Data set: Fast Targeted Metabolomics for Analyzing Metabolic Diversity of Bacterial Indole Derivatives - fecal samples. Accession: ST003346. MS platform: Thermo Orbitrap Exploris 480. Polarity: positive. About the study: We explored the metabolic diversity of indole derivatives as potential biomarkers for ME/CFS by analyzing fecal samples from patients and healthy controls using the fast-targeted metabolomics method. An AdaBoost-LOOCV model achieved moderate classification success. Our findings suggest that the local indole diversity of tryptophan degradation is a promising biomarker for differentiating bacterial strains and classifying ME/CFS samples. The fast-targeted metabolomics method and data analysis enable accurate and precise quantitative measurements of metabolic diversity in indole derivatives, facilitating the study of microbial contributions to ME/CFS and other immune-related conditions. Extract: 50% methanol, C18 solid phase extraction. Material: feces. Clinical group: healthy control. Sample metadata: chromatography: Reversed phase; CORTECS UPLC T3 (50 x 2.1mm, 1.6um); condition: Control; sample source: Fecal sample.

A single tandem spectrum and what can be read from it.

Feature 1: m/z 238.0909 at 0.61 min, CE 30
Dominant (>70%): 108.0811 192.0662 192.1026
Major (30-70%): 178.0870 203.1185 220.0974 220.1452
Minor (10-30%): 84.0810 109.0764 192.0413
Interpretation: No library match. No formula scored well. Small ions: 108.0811 C7H10N+, 84.0810 C5H10N+. Commonly read as 84.0810 (lysine or pipecolate immonium), though other structures fit.
